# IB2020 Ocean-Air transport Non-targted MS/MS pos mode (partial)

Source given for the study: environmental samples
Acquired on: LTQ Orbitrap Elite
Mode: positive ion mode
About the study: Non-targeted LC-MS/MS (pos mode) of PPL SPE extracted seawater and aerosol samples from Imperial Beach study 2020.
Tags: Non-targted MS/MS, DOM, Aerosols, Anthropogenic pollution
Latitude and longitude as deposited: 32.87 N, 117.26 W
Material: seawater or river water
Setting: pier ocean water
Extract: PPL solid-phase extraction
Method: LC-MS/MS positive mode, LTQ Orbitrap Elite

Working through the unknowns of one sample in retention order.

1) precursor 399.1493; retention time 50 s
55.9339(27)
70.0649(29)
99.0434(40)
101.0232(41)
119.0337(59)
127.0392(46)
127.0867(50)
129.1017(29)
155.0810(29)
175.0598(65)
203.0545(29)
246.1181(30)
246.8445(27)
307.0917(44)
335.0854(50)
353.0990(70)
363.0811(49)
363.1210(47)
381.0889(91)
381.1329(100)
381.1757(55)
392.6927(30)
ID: Fragments with one fitting formula: 155.0810 C7H11N2O2+, 129.1017 C6H13N2O+, 119.0337 C4H7O4+, 101.0232 C4H5O3+, 99.0434 C5H7O2+, 70.0649 C4H8N+. Possible markers: 70.0649 (proline immonium). No formula scored well. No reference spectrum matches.

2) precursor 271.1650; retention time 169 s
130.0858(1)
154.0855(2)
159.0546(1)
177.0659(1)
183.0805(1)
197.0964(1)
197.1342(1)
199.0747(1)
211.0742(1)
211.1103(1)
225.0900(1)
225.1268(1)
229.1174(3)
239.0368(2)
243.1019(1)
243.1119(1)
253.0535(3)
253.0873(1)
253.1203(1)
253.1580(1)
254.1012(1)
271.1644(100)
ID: Best ion formula, uncertain: C13H23N2O4+. The call may need more than this one scan.

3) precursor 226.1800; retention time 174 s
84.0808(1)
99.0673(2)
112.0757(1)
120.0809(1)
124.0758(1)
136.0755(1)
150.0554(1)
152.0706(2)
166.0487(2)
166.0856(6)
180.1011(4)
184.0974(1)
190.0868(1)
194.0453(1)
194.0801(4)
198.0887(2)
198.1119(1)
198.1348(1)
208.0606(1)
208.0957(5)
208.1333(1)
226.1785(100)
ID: Best ion formula, uncertain: C13H24NO2+. The call may need more than this one scan.

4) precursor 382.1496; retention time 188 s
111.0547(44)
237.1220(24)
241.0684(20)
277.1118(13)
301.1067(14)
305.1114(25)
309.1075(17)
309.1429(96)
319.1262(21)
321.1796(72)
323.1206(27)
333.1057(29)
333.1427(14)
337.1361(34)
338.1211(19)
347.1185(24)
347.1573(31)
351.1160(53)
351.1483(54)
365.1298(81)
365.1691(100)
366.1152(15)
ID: Likely metal adduct ion. (p = 0.73)

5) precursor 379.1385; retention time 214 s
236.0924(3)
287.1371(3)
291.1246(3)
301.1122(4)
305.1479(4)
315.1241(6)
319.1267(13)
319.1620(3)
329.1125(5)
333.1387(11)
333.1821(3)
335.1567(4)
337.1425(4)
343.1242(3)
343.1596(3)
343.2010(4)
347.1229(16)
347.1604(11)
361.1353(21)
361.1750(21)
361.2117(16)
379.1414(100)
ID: Best ion formula, uncertain: C19H23O8+. This scan alone may not settle the call.

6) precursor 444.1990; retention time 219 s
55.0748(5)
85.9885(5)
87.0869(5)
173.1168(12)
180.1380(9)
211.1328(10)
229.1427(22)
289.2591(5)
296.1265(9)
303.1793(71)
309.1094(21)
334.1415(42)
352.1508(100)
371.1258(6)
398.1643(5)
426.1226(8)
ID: Precursor loses C2H8NO4P to 303.1793. Fragments with one fitting formula: 173.1168 C9H17O3+. No formula scored well. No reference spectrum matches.

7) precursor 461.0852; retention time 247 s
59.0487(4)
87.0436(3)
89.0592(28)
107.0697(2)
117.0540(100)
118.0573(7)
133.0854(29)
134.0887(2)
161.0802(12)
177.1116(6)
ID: Fragments with one fitting formula: 161.0802 C7H13O4+, 133.0854 C6H13O3+, 117.0540 C5H9O3+, 89.0592 C4H9O2+. Possible markers: 133.0854 (polyethylene glycol unit), 89.0592 (polyethylene glycol unit). Formula candidates: C25H17O9+, score 0.24. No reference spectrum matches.

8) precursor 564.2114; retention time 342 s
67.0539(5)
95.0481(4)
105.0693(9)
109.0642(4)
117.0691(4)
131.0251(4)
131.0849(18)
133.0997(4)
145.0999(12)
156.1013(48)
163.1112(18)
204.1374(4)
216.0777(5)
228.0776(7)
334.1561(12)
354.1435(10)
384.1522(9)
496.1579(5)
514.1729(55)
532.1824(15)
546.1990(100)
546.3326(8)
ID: Precursor loses H2O to 546.1990, CH4O to 532.1824. Fragments with one fitting formula: 163.1112 C11H15O+, 156.1013 C8H14NO2+, 131.0849 C10H11+, 105.0693 C8H9+, 67.0539 C5H7+. No formula scored well. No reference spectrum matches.

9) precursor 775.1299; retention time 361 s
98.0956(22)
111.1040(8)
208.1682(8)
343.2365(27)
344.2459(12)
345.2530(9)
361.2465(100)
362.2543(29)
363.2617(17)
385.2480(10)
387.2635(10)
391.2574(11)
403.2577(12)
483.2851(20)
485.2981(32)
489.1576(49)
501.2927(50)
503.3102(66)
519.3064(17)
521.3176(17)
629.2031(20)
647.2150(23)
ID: Fragments with one fitting formula: 98.0956 C6H12N+. No formula scored well. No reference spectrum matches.

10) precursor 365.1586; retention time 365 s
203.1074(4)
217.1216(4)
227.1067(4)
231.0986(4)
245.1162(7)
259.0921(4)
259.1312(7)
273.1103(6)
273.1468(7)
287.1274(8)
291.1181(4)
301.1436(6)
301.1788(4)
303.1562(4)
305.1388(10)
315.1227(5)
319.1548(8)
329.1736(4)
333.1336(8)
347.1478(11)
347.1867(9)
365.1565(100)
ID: C19H25O7+; most likely C19H24O7 as [M+H]+. No structure assigned.

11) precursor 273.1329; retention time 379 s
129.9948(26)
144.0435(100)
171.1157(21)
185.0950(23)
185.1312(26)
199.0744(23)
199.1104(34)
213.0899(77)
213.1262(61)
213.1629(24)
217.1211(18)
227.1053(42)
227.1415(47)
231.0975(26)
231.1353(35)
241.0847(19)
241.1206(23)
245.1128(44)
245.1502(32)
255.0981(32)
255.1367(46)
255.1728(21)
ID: No formula scored well. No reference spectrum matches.

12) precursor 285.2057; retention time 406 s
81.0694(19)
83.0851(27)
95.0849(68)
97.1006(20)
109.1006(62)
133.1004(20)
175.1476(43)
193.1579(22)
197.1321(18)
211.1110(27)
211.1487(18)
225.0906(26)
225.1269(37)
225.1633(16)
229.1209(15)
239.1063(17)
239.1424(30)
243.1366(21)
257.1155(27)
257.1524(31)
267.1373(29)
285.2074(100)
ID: The ion is C16H29O4+.

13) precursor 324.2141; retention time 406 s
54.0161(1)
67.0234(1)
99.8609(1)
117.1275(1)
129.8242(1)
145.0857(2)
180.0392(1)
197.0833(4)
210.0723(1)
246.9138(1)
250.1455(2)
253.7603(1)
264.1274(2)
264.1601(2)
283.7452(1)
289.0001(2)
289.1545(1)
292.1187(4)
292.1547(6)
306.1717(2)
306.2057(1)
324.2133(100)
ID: Best ion formula, uncertain: C16H31NNaO4+. Another ion of the same compound would help confirm this.

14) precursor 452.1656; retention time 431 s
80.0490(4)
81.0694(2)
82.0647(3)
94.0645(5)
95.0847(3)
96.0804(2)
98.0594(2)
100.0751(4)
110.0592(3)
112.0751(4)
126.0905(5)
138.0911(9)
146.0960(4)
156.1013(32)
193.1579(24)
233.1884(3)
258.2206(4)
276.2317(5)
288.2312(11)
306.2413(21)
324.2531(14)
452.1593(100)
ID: Fragments with one fitting formula: 156.1013 C8H14NO2+, 146.0960 C10H12N+, 138.0911 C8H12NO+, 126.0905 C7H12NO+, 112.0751 C6H10NO+, 110.0592 C6H8NO+, 100.0751 C5H10NO+, 98.0594 C5H8NO+, 96.0804 C6H10N+, 95.0847 C7H11+, 94.0645 C6H8N+, 82.0647 C5H8N+, 81.0694 C6H9+, 80.0490 C5H6N+. No formula scored well. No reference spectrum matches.

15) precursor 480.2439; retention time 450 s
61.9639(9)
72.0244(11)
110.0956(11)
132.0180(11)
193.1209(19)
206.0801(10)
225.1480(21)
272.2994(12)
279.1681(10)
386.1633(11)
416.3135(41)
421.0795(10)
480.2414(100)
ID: The ion is C21H38NO11+. Another ion of the same compound would help confirm this.

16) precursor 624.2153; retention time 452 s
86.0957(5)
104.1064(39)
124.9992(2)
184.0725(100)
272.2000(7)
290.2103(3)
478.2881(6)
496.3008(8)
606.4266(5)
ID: Fragments with one fitting formula: 104.1064 C5H14NO+, 86.0957 C5H12N+. Possible markers: 104.1064 (choline). No formula scored well. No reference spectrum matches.

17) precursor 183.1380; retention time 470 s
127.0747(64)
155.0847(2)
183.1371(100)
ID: C11H19O2+; most likely C11H18O2 as [M+H]+. No structure assigned. (p = 0.88).
Peak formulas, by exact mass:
  m/z 183.1371 precursor
  m/z 127.0747 C7H11O2+ (C4H8 lost)

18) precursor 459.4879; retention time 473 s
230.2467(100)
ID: Best ion formula, uncertain: C28H63N2O2+. (p = 0.52).
Peak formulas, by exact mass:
  m/z 230.2467 C14H32NO+

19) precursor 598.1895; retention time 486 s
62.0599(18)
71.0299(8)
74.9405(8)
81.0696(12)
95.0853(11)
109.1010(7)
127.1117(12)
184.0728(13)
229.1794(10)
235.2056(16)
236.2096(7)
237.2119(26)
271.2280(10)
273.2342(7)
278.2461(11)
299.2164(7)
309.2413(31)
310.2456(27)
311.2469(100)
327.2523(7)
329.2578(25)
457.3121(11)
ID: Fragments with one fitting formula: 109.1010 C8H13+, 95.0853 C7H11+, 81.0696 C6H9+, 62.0599 C2H8NO+. No formula scored well. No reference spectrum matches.

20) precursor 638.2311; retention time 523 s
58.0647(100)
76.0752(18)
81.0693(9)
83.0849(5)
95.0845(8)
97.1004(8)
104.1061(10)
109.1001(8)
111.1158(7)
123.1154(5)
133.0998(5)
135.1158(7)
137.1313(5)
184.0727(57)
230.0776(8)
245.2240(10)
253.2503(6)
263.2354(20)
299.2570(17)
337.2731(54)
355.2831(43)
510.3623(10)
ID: Fragments with one fitting formula: 135.1158 C10H15+, 104.1061 C5H14NO+, 97.1004 C7H13+, 83.0849 C6H11+, 81.0693 C6H9+, 76.0752 C3H10NO+, 58.0647 C3H8N+. No formula scored well. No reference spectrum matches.

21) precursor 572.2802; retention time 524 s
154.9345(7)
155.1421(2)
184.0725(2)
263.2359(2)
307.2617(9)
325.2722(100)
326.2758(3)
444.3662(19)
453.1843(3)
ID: Best ion formula, uncertain: C29H47ClNO6S+. (p = 0.83).
Peak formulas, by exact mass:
  m/z 325.2722 C20H37O3+
  m/z 307.2617 C20H35O2+

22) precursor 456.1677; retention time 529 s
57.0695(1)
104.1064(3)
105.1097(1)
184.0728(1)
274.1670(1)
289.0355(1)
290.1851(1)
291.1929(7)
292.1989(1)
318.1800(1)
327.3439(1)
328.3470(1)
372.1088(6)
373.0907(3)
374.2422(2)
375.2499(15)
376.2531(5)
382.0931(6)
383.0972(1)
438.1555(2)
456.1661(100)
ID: Precursor loses H2O to 438.1555. Fragments with one fitting formula: 104.1064 C5H14NO+, 57.0695 C4H9+. Possible markers: 104.1064 (choline). No formula scored well. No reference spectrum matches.
